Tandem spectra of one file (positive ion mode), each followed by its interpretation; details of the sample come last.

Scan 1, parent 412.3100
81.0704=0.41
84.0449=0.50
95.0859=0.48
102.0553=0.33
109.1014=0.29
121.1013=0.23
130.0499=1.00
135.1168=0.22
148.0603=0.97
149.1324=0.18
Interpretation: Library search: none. Formula: undetermined. Low-mass fragments fit 149.1324 C11H17+, 135.1168 C10H15+, 130.0499 C5H8NO3+, 121.1013 C9H13+, 109.1014 C8H13+, 102.0553 C4H8NO2+, 95.0859 C7H11+, 84.0449 C4H6NO+, 81.0704 C6H9+. Often a marker: 84.0449 (glutamate or glutamine fragment); isomers are possible. Retention time: 5.5 min.

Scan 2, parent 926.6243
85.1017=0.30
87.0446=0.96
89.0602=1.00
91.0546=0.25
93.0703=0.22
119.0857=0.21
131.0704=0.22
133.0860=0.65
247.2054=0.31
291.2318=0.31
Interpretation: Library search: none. Formula: undetermined. Low-mass fragments fit 131.0704 C6H11O3+, 119.0857 C9H11+, 93.0703 C7H9+, 91.0546 C7H7+, 89.0602 C4H9O2+, 87.0446 C4H7O2+, 85.1017 C6H13+. Often a marker: 91.0546 (benzyl or tropylium), 89.0602 (polyethylene glycol unit); isomers are possible. Retention time: 5.5 min.

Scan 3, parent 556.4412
85.1017=0.17 = C6H13+
87.0446=0.05 = C4H7O2+
89.0602=1.00 = C4H9O2+
90.0634=0.04
117.0912=0.06 = C6H13O2+
133.0859=0.58
177.1120=0.20
257.2477=0.07 = C16H33O2+
371.2269=0.07 = C16H35O9+ loss of C12H27N
539.4148=0.08 = C28H59O9+ loss of NH3
Interpretation: [M+NH4]+ of C28H58O9; a weak lead is Octaethylene glycol monododecyl ether, CCCCCCCCCCCCOCCOCCOCCOCCOCCOCCOCCOCCO or something close to it. Retention time: 5.5 min.
Chance of each structure for C28H58O9 [M+NH4]+: Octaethylene glycol monododecyl ether, CCCCCCCCCCCCOCCOCCOCCOCCOCCOCCOCCOCCO: 0.58; none of these: 0.42

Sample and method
Organism: Homo sapiens
Instrument: Q Exactive
Preparation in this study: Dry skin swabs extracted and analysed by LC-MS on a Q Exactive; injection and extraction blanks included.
Material: skin swab, left hip (dry swab)
Clinical group: pre rupture
Time: 4 days since placement
Data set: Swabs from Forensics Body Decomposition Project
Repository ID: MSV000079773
